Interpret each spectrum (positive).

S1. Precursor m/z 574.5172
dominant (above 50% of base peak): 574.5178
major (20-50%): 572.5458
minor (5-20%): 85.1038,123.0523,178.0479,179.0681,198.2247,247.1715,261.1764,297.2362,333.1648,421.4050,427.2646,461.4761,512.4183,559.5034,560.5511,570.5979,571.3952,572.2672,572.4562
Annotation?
Ion formula C35H69NNaO3+; adduct and structure open. Another ion of the same compound would help confirm this. Elutes at 10.1 min.

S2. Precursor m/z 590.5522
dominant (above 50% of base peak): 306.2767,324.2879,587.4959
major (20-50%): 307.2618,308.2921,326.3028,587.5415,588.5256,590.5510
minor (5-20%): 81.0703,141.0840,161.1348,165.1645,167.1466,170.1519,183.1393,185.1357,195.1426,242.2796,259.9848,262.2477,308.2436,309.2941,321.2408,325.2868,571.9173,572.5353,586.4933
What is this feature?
Tentative composition C36H73NNaO3+. Another ion of the same compound would help confirm this. (p = 0.78). Elutes at 10.2 min.
Peak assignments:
81.0703: C6H9+
165.1645: C12H21+
170.1519: C10H20NO+
183.1393: C11H19O2+
262.2477: C16H33NNa+
326.3028: C20H40NO2+
572.5353: C36H71NNaO2+ (loss of H2O)
590.5510: C36H73NNaO3+ precursor

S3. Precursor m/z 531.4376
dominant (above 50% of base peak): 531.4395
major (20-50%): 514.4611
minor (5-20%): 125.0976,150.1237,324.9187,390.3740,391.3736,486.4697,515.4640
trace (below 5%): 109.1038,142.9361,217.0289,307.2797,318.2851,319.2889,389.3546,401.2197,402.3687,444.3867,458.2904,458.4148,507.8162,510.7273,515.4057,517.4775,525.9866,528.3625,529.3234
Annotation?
Tentative composition C32H60NaO4+. Another ion of the same compound would help confirm this. Elutes at 10.1 min.

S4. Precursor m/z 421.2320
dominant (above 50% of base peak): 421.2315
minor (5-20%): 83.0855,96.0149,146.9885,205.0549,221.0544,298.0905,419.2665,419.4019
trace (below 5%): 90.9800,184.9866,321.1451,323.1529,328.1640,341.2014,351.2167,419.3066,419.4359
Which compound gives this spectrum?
Tentatively Tri(butoxyethyl)phosphate, CCCCOCCOP(=O)(OCCOCCCC)OCCOCCCC or a related isomer (C18H39O7P, [M+Na]+). Elutes at 10.2 min.

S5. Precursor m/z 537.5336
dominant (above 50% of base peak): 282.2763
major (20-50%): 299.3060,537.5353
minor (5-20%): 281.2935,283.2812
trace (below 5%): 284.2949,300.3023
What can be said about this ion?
Tentatively N-[2-(hexadecanoylamino)ethyl]hexadecanamide, CCCCCCCCCCCCCCCC(=O)NCCNC(=O)CCCCCCCCCCCCCCC or a related isomer (C34H68N2O2, [M+H]+). Likely class: Fatty Acyls. (p = 0.66). Elutes at 10.4 min.
Peak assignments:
281.2935: C18H37N2+
282.2763: C18H36NO+
299.3060: C18H39N2O+
537.5353: C34H69N2O2+ precursor
Chance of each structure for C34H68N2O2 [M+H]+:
N-[2-(hexadecanoylamino)ethyl]hexadecanamide, CCCCCCCCCCCCCCCC(=O)NCCNC(=O)CCCCCCCCCCCCCCC, p=66%
something else, p=34%

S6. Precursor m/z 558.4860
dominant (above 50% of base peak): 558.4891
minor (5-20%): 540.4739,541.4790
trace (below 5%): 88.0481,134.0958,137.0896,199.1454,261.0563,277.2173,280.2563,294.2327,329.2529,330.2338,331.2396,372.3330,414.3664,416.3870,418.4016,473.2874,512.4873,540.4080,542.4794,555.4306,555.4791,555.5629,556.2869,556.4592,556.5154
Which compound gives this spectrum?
Tentative composition C36H64NO3+. (p = 0.61). Elutes at 10.2 min.
Peak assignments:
134.0958: C9H12N+
199.1454: C15H19+
277.2173: C18H29O2+
416.3870: C28H50NO+
418.4016: C28H52NO+
540.4739: C36H62NO2+ (loss of H2O)
558.4891: C36H64NO3+ precursor
Chance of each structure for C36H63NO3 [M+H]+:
CCCCN(C)C(=O)CCCCCCCCCCCC1CC2CC(=O)CCC2(C)C2CCC3(C)C(O)CCC3C12, p=15%
CCCCCNC(=O)CCCCCCCCCCCC1CC2CC(=O)CCC2(C)C2CCC3(C)C(O)CCC3C12, p=5%
CCCCCCCCCCCN(CC1(O)CCC2(C)C(CCC3C4CCC(=O)C4(C)CCC32)C1)C(=O)C(C)(C)C, p=4%
something else, p=76%

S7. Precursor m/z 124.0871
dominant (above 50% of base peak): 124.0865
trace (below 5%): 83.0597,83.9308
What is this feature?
Ion formula C6H10N3+; adduct and structure open. This scan alone may not settle the call. (p = 0.93). Elutes at 10.1 min.
Peak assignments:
83.0597: C4H7N2+ (loss of C2H3N)
124.0865: C6H10N3+ precursor

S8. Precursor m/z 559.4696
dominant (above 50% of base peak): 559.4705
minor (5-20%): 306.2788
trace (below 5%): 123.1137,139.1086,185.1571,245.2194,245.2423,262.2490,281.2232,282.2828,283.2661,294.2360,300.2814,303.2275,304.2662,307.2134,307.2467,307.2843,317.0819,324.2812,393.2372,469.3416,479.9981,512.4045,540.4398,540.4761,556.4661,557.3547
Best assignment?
Tentative composition C36H63O4+. This scan alone may not settle the call. Elutes at 10.1 min.

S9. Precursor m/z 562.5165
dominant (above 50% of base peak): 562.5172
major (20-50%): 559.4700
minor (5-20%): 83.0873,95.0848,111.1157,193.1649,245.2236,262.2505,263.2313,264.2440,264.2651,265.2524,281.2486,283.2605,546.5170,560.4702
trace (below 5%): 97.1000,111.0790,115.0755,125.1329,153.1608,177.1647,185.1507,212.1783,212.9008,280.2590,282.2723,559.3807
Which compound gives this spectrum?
Tentative composition C36H68NO3+. This scan alone may not settle the call. Elutes at 10.0 min.

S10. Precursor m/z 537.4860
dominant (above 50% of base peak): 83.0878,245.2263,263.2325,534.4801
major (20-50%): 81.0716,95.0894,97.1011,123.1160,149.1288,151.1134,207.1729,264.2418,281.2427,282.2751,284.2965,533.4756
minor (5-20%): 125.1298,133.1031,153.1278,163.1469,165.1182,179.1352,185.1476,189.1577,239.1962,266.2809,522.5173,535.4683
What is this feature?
Tentative composition C34H65O4+. Much of the strong signal is not assigned to this ion. Elutes at 10.2 min.

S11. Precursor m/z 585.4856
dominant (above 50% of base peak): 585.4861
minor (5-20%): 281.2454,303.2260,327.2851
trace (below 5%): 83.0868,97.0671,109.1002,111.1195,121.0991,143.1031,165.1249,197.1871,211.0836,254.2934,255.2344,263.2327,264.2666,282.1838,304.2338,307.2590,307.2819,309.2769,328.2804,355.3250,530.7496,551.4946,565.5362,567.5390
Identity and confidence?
Tentatively 12-[(9Z,12Z)-octadeca-9,12-dienoyl]oxyoctadecanoic acid, CCCCCC=CCC=CCCCCCCCC(=O)OC(CCCCCC)CCCCCCCCCCC(=O)O or a related isomer (C36H66O4, [M+Na]+). Another ion of the same compound would help confirm this. (p = 0.67). Elutes at 10.0 min.
Peak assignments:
83.0868: C6H11+
165.1249: C9H18NaO+
197.1871: C13H25O+
263.2327: C16H32NaO+
303.2260: C18H32NaO2+
327.2851: C20H39O3+
585.4861: C36H66NaO4+ precursor

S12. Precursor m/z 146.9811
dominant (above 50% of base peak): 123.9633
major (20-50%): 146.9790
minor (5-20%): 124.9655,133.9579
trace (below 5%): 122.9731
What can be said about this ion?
Reads as inorganic or metal-containing ion. (p = 0.80). Elutes at 10.3 min.

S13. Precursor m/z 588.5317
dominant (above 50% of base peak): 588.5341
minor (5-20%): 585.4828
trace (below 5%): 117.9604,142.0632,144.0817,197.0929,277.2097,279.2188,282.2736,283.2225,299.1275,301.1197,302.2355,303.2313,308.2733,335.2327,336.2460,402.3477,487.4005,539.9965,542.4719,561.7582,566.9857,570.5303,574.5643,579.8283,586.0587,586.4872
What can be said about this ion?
Tentative composition C38H70NO3+. This scan alone may not settle the call. Elutes at 10.4 min.

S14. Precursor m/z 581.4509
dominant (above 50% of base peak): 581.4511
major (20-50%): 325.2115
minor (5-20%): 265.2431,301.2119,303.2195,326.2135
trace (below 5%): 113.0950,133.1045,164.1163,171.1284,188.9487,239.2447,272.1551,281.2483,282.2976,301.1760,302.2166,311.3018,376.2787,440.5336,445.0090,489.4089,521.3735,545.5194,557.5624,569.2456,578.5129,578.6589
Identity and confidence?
Tentative composition C36H62NaO4+. This scan alone may not settle the call. (p = 0.73). Elutes at 10.1 min.
Peak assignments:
113.0950: C7H13O+
281.2483: C18H33O2+
325.2115: C20H30NaO2+
581.4511: C36H62NaO4+ precursor
Chance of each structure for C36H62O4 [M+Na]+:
CCCCCC=CCC=CCC=CCC=CCCCC(=O)OC(CCCCCCCCCCCCC)CC(=O)O, p=5%
CCCCCC=CCC=CCC=CCC=CCCCC(=O)OC(CCCCCCCCCCCCCC)C(=O)O, p=5%
CCCCCC=CCC=CCC=CCC=CCCCC(=O)OC(CCCCCCCC)CCCCCCC(=O)O, p=4%
CCCCCC=CCC=CCC=CCC=CCCCC(=O)OC(CCCCCCCCC)CCCCCC(=O)O, p=3%
CCCCCC=CCC=CCC=CCC=CCCCC(=O)OC(CCCCC)CCCCCCCCCC(=O)O, p=3%
something else, p=80%

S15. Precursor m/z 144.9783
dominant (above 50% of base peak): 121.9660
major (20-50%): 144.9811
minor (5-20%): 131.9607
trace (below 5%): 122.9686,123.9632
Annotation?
Reads as inorganic or metal-containing ion. This scan alone may not settle the call. (p = 0.71). Elutes at 10.3 min.

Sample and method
Organism: Homo sapiens
MS platform: impact
Preparation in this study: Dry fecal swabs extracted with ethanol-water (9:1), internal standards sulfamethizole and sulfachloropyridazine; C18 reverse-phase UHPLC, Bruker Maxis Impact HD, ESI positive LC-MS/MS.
Sample metadata: time: day 12; extract: ethanol-water (9:1); material: feces; clinical group: healthy; method: C18 reverse phase, ESI positive, Maxis Impact HD
Title: Malawi Legume Study
Keywords: Stool, metabolomics
Repository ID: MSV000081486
